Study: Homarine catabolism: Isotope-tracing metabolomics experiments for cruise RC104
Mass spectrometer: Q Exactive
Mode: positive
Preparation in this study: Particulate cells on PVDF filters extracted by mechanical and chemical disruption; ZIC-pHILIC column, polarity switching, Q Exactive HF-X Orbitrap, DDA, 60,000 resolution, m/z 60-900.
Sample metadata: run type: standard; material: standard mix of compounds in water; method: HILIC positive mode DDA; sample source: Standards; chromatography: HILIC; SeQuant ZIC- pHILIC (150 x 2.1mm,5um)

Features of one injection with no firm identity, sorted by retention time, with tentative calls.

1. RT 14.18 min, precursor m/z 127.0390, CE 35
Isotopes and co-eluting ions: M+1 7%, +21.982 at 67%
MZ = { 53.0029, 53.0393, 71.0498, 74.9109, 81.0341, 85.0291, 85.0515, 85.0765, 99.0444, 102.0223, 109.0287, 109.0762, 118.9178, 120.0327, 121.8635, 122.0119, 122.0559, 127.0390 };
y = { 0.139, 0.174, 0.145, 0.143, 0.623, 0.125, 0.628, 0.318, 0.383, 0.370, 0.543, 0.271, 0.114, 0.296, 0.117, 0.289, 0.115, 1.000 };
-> Ion formula C6H7O3+; adduct and structure open.

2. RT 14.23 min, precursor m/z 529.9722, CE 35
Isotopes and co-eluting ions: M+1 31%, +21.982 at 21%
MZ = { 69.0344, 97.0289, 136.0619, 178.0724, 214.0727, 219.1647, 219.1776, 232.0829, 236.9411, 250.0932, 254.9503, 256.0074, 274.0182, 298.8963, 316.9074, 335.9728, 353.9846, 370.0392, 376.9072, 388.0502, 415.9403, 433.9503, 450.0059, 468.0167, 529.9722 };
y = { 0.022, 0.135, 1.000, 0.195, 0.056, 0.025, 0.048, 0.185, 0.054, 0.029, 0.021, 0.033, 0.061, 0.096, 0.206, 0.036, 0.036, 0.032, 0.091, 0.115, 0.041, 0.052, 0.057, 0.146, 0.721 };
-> By mass alone: 136.0619 C5H6N5+, 97.0289 C5H5O2+.

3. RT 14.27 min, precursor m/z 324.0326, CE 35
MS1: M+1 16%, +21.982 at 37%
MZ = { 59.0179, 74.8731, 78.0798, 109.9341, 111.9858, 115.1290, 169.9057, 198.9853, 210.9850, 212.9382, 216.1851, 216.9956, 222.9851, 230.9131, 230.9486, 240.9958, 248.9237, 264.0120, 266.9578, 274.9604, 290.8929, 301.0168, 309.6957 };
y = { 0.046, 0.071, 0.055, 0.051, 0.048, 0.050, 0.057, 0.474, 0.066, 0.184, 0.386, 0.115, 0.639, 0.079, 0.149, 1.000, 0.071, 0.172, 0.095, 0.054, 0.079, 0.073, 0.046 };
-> Formula candidates: C17H10NO4S+ (score 0.36, explains 45%). Mass differences fit C2H4O2 to 264.0120.

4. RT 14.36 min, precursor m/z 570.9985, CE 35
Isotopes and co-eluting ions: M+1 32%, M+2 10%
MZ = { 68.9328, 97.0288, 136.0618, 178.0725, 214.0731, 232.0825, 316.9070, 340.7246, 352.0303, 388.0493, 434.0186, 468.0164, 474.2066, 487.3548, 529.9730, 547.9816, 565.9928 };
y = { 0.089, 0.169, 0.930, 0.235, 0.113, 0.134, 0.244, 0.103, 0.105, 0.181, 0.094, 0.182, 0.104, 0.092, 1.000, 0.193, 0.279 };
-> By mass alone: 136.0618 C5H6N5+, 97.0288 C5H5O2+.

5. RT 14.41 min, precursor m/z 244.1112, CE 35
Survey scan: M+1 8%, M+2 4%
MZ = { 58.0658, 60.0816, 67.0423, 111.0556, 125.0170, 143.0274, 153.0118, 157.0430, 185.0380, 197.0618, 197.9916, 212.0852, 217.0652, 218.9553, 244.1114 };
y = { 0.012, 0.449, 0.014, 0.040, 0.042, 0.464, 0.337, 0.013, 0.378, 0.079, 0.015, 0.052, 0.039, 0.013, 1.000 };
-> Mass differences fit CH4O to 212.0852, C3H9N to 185.0380. By mass alone: 111.0556 C5H7N2O+.

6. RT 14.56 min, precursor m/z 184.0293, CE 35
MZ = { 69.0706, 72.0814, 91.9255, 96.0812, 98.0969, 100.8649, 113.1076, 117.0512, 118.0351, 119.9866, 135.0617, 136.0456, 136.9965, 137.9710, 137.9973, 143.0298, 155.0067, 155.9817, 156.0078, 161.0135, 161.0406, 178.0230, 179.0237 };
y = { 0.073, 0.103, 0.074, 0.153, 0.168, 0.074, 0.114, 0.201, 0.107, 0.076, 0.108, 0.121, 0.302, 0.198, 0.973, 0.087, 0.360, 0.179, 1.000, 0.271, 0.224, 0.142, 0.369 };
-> Probably not a sample metabolite as such: iron adduct ion, FeC6H12N2O+. (p = 0.80) The spectrum may be mixed.

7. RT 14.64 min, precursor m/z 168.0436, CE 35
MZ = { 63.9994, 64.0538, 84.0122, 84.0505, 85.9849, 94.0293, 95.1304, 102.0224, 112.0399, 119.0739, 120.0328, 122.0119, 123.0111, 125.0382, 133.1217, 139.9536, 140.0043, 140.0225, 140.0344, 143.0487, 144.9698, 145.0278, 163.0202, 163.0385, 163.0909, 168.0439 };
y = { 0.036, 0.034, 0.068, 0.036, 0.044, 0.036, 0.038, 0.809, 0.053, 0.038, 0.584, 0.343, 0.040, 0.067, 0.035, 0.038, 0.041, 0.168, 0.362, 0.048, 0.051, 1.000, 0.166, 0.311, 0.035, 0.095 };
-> No confident match or formula.

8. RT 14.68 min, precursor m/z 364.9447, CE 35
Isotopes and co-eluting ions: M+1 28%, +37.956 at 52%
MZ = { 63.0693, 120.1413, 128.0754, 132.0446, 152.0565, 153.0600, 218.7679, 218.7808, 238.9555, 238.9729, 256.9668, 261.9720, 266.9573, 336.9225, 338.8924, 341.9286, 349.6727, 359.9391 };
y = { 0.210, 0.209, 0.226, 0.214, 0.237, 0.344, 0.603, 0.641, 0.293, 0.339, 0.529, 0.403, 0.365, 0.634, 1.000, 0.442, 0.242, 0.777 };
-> Likely inorganic or metal-containing ion. (p = 0.65)

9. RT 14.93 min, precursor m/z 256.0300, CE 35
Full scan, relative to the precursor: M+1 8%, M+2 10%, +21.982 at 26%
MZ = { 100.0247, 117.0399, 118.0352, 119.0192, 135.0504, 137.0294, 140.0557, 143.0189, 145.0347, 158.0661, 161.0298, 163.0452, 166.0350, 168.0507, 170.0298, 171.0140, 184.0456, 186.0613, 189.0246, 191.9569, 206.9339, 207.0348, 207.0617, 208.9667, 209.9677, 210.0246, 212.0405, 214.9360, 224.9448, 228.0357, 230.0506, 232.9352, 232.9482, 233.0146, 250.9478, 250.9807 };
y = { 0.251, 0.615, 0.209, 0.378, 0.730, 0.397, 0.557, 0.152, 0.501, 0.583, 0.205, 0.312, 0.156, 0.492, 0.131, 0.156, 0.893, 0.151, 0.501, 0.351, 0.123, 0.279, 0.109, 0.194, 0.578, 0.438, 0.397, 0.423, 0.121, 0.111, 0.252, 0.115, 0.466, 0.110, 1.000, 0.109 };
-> Mass differences fit CO to 228.0357, CO2 to 212.0405, CH2O2 to 210.0246, C3H2O3 to 170.0298.

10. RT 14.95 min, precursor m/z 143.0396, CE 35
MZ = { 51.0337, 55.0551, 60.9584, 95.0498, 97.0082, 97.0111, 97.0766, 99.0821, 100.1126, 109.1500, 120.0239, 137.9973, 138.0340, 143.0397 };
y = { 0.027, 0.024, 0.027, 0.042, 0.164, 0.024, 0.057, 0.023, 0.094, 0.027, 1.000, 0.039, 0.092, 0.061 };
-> Unknown. The spectrum may be mixed.

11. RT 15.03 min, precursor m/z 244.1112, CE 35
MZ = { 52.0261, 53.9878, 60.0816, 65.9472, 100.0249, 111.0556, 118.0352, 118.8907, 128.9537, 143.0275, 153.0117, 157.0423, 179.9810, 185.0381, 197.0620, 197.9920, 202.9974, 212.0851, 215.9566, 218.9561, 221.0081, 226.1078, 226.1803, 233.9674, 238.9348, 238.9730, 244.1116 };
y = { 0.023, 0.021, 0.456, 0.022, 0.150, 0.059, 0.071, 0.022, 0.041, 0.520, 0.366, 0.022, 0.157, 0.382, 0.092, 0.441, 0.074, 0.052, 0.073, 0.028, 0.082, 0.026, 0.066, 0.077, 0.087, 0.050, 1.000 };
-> Mass differences fit C3H9N to 185.0381. By mass alone: 111.0556 C5H7N2O+. The spectrum may be mixed.

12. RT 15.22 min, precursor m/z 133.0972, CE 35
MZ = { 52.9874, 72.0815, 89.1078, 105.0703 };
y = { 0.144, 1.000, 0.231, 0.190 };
ion = ["", "C4H10N+ (CH3NO2 lost)", "C4H13N2+ (CO2 lost)", ""]
-> C5H13N2O2+; most likely C5H12N2O2 as [M+H]+. No structure assigned. (p = 0.86) The spectrum may be mixed.

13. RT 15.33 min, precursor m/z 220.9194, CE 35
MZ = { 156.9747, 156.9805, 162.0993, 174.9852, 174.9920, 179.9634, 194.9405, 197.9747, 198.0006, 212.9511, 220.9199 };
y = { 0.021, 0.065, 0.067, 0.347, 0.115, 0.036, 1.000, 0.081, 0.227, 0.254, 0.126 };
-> Likely inorganic or metal-containing ion. (p = 0.80) The spectrum may be mixed.

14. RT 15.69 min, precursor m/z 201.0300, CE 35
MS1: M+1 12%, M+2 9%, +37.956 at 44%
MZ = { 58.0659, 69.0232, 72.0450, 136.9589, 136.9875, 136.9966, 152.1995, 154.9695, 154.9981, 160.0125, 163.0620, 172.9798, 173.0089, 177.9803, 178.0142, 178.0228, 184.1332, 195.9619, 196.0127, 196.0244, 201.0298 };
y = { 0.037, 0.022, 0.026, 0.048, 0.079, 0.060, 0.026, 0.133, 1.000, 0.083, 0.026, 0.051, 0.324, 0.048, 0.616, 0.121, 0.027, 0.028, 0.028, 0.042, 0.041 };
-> Probably not a sample metabolite as such: magnesium adduct ion, MgC6H11NO3S+. (p = 0.65)

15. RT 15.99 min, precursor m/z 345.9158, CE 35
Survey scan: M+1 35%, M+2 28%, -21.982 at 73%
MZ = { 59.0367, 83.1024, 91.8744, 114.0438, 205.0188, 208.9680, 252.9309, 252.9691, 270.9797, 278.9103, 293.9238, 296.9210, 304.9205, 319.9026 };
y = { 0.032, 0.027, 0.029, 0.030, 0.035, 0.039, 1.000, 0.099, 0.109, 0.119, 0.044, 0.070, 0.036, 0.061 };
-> Likely inorganic or metal-containing ion. (p = 0.80)

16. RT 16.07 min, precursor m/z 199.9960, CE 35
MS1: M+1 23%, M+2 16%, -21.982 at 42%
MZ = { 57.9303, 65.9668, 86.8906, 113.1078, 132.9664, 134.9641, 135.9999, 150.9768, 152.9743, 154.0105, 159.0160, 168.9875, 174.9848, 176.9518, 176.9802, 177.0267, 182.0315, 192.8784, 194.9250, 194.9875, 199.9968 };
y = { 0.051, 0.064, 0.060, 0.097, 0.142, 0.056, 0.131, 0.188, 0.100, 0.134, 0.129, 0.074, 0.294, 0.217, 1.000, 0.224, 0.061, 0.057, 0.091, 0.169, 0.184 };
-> Likely inorganic or metal-containing ion. (p = 0.80)
